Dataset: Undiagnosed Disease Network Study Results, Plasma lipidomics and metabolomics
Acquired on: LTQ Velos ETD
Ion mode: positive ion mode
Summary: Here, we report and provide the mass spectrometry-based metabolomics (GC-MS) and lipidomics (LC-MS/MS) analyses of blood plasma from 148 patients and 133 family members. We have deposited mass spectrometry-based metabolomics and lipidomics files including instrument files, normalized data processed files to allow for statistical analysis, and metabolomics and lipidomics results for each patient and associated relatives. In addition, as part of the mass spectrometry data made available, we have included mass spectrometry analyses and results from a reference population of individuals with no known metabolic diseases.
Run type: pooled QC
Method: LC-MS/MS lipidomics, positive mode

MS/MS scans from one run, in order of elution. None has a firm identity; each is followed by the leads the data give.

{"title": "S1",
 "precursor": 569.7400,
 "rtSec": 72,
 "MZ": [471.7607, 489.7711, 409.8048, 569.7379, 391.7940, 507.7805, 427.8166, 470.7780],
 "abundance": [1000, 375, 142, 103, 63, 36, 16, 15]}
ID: Likely inorganic or metal-containing ion.

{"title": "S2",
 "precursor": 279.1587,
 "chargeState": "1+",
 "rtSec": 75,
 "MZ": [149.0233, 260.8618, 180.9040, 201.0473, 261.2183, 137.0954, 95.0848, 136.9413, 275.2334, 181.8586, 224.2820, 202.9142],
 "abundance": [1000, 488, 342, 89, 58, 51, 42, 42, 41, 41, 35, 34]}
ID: Likely formula C16H22O4 ([M+H]+, ion C16H23O4+).
Assigned peaks: 149.0233 C8H5O3+; 137.0954 C9H13O+; 95.0848 C7H11+
Ranked candidates for C16H22O4 [M+H]+: Dibutyl phthalate, CCCCOC(=O)c1ccccc1C(=O)OCCCC: 30%; MEHP, CCCCC(CC)COC(=O)c1ccccc1C(=O)O: 11%; Diisobutyl phthalate, CC(C)COC(=O)c1ccccc1C(=O)OCC(C)C: 10%; Octyl hydrogen phthalate, CCCCCCCCOC(=O)c1ccccc1C(=O)O: 6%; not listed: 43%

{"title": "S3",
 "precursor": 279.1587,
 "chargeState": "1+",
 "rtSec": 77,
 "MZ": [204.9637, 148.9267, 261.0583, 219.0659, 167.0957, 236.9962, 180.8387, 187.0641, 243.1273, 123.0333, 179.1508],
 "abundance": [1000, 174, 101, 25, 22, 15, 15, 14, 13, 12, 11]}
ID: Ion formula probably C16H23O4+. This scan alone may not settle the call. Much of the strong signal is not assigned to this ion.

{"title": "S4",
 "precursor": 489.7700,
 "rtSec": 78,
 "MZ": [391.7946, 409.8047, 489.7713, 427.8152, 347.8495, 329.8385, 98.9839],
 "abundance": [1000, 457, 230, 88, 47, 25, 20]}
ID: Likely inorganic or metal-containing ion.

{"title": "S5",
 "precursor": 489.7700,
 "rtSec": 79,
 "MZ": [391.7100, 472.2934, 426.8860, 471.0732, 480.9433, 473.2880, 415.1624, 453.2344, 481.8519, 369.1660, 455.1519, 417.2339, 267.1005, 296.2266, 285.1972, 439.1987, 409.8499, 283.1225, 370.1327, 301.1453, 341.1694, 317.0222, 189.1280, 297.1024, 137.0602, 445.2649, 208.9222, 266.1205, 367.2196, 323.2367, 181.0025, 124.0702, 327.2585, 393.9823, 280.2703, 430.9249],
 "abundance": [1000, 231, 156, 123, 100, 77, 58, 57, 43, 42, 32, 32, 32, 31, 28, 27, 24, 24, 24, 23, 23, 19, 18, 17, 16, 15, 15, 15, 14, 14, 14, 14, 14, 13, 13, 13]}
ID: Likely inorganic or metal-containing ion. This scan alone may not settle the call.

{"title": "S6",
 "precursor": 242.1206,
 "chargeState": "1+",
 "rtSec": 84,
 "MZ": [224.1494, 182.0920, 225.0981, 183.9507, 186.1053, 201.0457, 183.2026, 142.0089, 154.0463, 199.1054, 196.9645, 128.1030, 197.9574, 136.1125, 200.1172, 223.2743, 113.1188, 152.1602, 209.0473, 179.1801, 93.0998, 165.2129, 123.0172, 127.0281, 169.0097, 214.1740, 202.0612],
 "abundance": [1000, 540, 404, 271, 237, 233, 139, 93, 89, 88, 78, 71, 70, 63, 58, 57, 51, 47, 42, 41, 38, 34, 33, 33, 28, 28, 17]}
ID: Ion formula probably C12H20NO2S+. This scan alone may not settle the call. Much of the strong signal is not assigned to this ion.

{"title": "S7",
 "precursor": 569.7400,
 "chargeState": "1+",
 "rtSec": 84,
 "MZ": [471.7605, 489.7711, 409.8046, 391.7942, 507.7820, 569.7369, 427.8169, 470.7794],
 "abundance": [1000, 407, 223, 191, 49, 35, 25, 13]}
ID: Likely inorganic or metal-containing ion.

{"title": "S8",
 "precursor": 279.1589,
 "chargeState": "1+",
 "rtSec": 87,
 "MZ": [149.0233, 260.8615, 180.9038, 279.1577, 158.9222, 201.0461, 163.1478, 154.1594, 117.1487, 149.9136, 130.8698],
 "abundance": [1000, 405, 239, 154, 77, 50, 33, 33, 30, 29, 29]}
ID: Likely formula C16H22O4 ([M+H]+, ion C16H23O4+).
Assigned peaks: 279.1577 C16H23O4+ precursor; 149.0233 C8H5O3+
Ranked candidates for C16H22O4 [M+H]+: Dibutyl phthalate, CCCCOC(=O)c1ccccc1C(=O)OCCCC: 30%; MEHP, CCCCC(CC)COC(=O)c1ccccc1C(=O)O: 11%; Diisobutyl phthalate, CC(C)COC(=O)c1ccccc1C(=O)OCC(C)C: 10%; Octyl hydrogen phthalate, CCCCCCCCOC(=O)c1ccccc1C(=O)O: 6%; not listed: 43%

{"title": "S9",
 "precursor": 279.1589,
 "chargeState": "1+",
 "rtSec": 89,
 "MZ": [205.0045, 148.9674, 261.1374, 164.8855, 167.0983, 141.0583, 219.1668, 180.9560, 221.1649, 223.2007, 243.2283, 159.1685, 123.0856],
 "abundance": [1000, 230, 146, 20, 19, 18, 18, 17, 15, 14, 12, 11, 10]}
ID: Ion formula probably C16H23O4+. This scan alone may not settle the call. Much of the strong signal is not assigned to this ion.

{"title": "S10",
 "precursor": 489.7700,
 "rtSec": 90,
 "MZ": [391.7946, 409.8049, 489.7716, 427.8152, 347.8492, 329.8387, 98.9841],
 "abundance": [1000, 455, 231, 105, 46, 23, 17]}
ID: Likely inorganic or metal-containing ion.

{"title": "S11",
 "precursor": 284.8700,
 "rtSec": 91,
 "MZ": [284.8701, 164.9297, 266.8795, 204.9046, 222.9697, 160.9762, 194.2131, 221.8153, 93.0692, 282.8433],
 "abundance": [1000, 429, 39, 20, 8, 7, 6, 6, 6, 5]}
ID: Likely inorganic or metal-containing ion.

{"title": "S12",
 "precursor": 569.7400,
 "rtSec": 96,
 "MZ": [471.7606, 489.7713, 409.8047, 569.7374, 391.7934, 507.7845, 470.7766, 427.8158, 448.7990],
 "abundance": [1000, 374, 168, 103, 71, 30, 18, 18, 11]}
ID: Likely inorganic or metal-containing ion.

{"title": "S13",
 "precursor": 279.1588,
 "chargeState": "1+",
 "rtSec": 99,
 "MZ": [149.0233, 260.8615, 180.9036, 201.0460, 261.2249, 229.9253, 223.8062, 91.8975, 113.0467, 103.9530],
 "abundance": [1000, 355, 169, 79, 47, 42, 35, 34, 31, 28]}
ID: Likely formula C16H22O4 ([M+H]+, ion C16H23O4+). This scan alone may not settle the call.
Assigned peaks: 149.0233 C8H5O3+
Ranked candidates for C16H22O4 [M+H]+: Dibutyl phthalate, CCCCOC(=O)c1ccccc1C(=O)OCCCC: 30%; Diisobutyl phthalate, CC(C)COC(=O)c1ccccc1C(=O)OCC(C)C: 7%; MEHP, CCCCC(CC)COC(=O)c1ccccc1C(=O)O: 4%; Octyl hydrogen phthalate, CCCCCCCCOC(=O)c1ccccc1C(=O)O: 4%; not listed: 55%

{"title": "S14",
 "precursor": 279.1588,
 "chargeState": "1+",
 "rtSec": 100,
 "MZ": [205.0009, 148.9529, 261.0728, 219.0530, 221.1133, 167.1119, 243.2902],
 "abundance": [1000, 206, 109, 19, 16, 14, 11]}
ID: Ion formula probably C16H23O4+. This scan alone may not settle the call. Much of the strong signal is not assigned to this ion.

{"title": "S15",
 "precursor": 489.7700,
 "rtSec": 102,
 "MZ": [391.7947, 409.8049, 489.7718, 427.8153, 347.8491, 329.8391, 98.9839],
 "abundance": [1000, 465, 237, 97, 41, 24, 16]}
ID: Likely inorganic or metal-containing ion.

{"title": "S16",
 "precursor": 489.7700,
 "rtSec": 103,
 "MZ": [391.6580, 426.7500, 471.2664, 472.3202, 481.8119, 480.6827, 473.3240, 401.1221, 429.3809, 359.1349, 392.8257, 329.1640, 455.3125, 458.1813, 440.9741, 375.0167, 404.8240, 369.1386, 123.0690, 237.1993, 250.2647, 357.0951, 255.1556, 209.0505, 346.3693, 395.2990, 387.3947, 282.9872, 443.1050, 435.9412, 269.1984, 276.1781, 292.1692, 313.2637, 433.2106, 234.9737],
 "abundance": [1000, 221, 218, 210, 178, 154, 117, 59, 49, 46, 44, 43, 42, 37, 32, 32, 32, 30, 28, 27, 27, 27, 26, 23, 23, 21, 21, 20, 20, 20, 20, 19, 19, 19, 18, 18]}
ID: Likely inorganic or metal-containing ion. This scan alone may not settle the call.
